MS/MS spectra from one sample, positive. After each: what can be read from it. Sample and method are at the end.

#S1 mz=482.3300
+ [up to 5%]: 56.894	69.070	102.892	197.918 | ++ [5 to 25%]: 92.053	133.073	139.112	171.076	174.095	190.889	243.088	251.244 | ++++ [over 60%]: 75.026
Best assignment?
Tentatively CSCCNC(=O)CCC(C)C1CCC2C3C(O)C(O)C4CC(O)CCC4(C)C3CCC12C (C27H47NO4S, [M+H]+). Class: Steroids and steroid derivatives. Retention time: 4.7 min.
Possible structures for C27H47NO4S [M+H]+ (probability): CSCCNC(=O)CCC(C)C1CCC2C3C(O)C(O)C4CC(O)CCC4(C)C3CCC12C 0.58; CSCCNC(=O)CCC(C)C1CCC2C3C(O)CC4CC(O)CCC4(C)C3CC(O)C12C 0.20; other 0.22
Annotated peaks: 174.095: C8H16NOS+; 139.112: C9H15O+; 92.053: C3H10NS+; 75.026: C3H7S+; 69.070: C5H9+

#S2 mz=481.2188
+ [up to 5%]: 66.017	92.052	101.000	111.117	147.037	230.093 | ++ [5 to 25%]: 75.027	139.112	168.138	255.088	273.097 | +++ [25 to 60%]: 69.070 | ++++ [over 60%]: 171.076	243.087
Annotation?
Fragments with one fitting formula: 171.076 C7H11N2O3+, 168.138 C10H18NO+, 139.112 C9H15O+, 69.070 C5H9+. Tentative formulas, best first: C24H37N2O4S2+ (score 0.13, explains 90%). Retention time: 4.7 min.

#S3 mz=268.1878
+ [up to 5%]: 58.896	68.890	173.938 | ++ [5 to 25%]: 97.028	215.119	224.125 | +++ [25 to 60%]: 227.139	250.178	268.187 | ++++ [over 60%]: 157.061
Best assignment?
Tentative composition C13H27NNaO3+. This scan alone may not settle the call. Some main peaks are unassigned, so the spectrum may be mixed. Retention time: 4.7 min.

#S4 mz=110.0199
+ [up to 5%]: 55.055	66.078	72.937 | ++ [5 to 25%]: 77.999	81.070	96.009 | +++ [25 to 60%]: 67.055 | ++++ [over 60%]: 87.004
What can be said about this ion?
No annotation. Retention time: 4.7 min.

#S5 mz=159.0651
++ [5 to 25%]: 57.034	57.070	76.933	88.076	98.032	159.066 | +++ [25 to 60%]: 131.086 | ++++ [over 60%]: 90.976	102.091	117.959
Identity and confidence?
Likely inorganic or metal-containing ion. This scan alone may not settle the call. Retention time: 4.7 min.

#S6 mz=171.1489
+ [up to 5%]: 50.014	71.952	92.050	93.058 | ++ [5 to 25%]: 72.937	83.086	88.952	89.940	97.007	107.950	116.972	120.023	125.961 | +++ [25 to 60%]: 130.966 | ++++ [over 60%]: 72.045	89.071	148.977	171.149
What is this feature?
Tentative composition C9H19N2O+. Retention time: 4.7 min.

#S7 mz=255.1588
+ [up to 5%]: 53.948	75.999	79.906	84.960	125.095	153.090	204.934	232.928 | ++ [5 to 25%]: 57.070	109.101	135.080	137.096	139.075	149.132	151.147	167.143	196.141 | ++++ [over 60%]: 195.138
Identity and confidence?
Ion C14H23O4+, likely [M+H]+ of C14H22O4; structure open. Retention time: 4.8 min.
Annotated peaks: 195.138: C12H19O2+; 167.143: C11H19O+; 153.090: C9H13O2+; 151.147: C11H19+; 149.132: C11H17+; 139.075: C8H11O2+; 137.096: C9H13O+; 135.080: C9H11O+; 125.095: C8H13O+; 109.101: C8H13+; 57.070: C4H9+

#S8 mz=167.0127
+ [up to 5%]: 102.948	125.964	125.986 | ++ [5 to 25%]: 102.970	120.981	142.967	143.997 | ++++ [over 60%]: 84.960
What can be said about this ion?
Likely inorganic or metal-containing ion. Retention time: 4.8 min.

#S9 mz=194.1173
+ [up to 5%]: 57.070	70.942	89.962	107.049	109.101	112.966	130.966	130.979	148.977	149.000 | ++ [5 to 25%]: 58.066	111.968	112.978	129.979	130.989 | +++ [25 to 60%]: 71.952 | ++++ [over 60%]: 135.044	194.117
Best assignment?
Ion C11H16NO2+, likely [M]+ of C11H16NO2; structure open. Retention time: 4.8 min.
Possible structures for C11H16NO2 [M]+ (probability): (4-carboxyphenyl)methyl-trimethylazanium, C[N+](C)(C)Cc1ccc(C(=O)O)cc1 0.48; (3-carboxyphenyl)methyl-trimethylazanium, C[N+](C)(C)Cc1cccc(C(=O)O)c1 0.03; other 0.49
Annotated peaks: 194.117: precursor; 135.044: C8H7O2+; 107.049: C7H7O+; 58.066: C3H8N+

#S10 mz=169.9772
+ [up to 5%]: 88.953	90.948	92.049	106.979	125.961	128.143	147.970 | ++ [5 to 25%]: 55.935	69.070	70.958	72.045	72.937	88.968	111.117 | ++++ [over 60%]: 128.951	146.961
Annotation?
Likely inorganic or metal-containing ion. Retention time: 5.0 min.

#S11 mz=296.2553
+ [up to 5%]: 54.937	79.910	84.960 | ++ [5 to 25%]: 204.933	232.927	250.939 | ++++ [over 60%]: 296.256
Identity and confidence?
Likely inorganic or metal-containing ion. Retention time: 5.0 min.

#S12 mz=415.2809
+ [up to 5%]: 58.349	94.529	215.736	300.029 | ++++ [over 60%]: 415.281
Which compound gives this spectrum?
Tentative composition C24H40NaO4+. This scan alone may not settle the call. Retention time: 5.1 min.

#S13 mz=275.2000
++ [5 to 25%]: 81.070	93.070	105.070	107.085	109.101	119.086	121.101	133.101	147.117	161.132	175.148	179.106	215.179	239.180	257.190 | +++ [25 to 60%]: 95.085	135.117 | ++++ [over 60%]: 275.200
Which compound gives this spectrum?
Losses from the precursor: H2O to 257.190, 2 H2O to 239.180, C2H4O2 to 215.179. Fragments with one fitting formula: 161.132 C12H17+, 147.117 C11H15+, 135.117 C10H15+, 133.101 C10H13+, 121.101 C9H13+, 119.086 C9H11+, 109.101 C8H13+, 107.085 C8H11+, 105.070 C8H9+, 95.085 C7H11+, 93.070 C7H9+, 81.070 C6H9+. Retention time: 5.1 min.

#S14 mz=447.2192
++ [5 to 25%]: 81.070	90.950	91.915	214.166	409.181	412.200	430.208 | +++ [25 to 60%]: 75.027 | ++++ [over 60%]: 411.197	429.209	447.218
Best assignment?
Losses from the precursor: H2O to 429.209, 2 H2O to 411.197. Tentative formulas, best first: C25H35O5S+ (score 0.83, explains 62%). Under C25H35O5S+: fragment formulas: 429.209 C25H33O4S+, 411.197 C25H31O3S+, 81.070 C6H9+, 75.027 C3H7S+. Retention time: 5.1 min.

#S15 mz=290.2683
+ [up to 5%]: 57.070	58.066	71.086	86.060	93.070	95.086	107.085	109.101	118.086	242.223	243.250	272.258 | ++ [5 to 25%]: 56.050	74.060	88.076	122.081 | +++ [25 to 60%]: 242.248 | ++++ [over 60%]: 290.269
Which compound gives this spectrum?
Ion C16H36NO3+, likely [M+H]+ of C16H35NO3; structure open. Retention time: 5.1 min.
Possible structures for C16H35NO3 [M+H]+ (probability): N,N-bis(2-hydroxyethyl)dodecan-1-amine oxide, CCCCCCCCCCCC[N+]([O-])(CCO)CCO 0.49; other 0.51
Annotated peaks: 290.269: precursor; 272.258: C16H34NO2+; 242.248: C15H32NO+; 122.081: C4H12NO3+; 118.086: C5H12NO2+; 88.076: C4H10NO+; 86.060: C4H8NO+; 74.060: C3H8NO+; 71.086: C5H11+; 58.066: C3H8N+; 57.070: C4H9+; 56.050: C3H6N+

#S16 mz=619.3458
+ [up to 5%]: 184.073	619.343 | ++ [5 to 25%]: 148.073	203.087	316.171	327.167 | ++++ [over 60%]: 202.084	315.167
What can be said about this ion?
[M+Na]+ of C33H48N4O6, probably Stercobilinogen, CCC1C(=O)NC(Cc2[nH]c(Cc3[nH]c(CC4NC(=O)C(C)C4CC)c(C)c3CCC(=O)O)c(CCC(=O)O)c2C)C1C. Retention time: 5.1 min.
Possible structures for C33H48N4O6 [M+Na]+ (probability): Stercobilinogen, CCC1C(=O)NC(Cc2[nH]c(Cc3[nH]c(CC4NC(=O)C(C)C4CC)c(C)c3CCC(=O)O)c(CCC(=O)O)c2C)C1C 0.77; other 0.23
Annotated peaks: 619.343: precursor; 202.084: C10H13NNaO2+; 148.073: C7H11NNaO+

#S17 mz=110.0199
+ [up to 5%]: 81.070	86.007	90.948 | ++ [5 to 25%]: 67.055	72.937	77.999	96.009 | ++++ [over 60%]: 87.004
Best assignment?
Likely magnesium adduct ion: MgC2H4N3O+. This scan alone may not settle the call. Retention time: 5.2 min.

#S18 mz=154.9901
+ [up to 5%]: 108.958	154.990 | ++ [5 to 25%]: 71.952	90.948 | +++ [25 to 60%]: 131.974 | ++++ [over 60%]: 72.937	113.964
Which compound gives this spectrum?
Likely inorganic or metal-containing ion. Retention time: 5.2 min.

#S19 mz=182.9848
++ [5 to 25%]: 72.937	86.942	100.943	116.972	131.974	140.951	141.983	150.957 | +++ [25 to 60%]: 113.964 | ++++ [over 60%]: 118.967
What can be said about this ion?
Likely inorganic or metal-containing ion. Retention time: 5.3 min.

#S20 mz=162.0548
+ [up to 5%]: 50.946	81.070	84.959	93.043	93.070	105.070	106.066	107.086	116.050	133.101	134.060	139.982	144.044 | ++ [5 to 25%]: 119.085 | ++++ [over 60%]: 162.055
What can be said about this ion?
Ion C9H8NO2+, likely [M+H]+ of C9H7NO2; structure open. Retention time: 5.3 min.

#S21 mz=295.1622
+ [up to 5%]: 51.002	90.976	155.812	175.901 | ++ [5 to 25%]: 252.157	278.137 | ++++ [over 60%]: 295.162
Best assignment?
Tentative composition C13H24N2NaO4+. Retention time: 5.4 min.
Possible structures for C13H24N2O4 [M+Na]+ (probability): NC(=O)NC(=O)CCCCCCCCCCC(=O)O (in silico) 0.14; other 0.86
Annotated peaks: 295.162: precursor; 278.137: C13H21NNaO4+; 252.157: C12H23NNaO3+

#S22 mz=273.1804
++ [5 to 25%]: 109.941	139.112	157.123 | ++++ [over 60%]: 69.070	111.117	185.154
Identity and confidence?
Tentative composition C13H25N2O4+. Retention time: 5.4 min.
Annotated peaks: 185.154: C11H21O2+; 157.123: C9H17O2+; 139.112: C9H15O+; 111.117: C8H15+; 69.070: C5H9+

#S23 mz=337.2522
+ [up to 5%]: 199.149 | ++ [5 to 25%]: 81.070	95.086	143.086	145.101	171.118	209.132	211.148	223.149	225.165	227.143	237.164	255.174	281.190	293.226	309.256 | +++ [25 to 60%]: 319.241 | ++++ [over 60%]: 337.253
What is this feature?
Tentative composition C24H33O+. This scan alone may not settle the call. Retention time: 5.4 min.
Annotated peaks: 337.253: precursor; 319.241: C24H31+; 293.226: C22H29+; 281.190: C20H25O+; 255.174: C18H23O+; 237.164: C18H21+; 227.143: C16H19O+; 223.149: C17H19+; 211.148: C16H19+; 209.132: C16H17+; 199.149: C15H19+; 171.118: C13H15+; 145.101: C11H13+; 143.086: C11H11+; 95.086: C7H11+; 81.070: C6H9+

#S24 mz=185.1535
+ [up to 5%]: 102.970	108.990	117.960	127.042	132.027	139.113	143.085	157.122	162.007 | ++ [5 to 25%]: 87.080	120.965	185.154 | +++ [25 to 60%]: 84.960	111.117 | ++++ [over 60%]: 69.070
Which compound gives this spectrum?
Tentative composition C11H21O2+. The call may need more than this one scan. Retention time: 5.4 min.
Annotated peaks: 185.154: precursor; 157.122: C9H17O2+; 139.113: C9H15O+; 111.117: C8H15+; 87.080: C5H11O+; 69.070: C5H9+

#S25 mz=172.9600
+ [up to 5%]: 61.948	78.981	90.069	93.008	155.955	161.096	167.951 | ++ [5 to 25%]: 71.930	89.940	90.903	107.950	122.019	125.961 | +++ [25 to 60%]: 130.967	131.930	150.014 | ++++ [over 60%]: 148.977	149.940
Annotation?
Likely inorganic or metal-containing ion. Retention time: 5.5 min.

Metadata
Organism or sample type: Rattus norvegicus
Mass spectrometer: Q Exactive
Preparation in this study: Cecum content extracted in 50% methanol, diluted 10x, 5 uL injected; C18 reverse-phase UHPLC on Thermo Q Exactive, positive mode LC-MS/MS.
Extract: 50% MeOH
Method: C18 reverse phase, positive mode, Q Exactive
Material: cecum
Setting: site NY
Study: CMI - SEED - Cecum Metabolomics
Keywords: rat, cecum, SEED, CMI
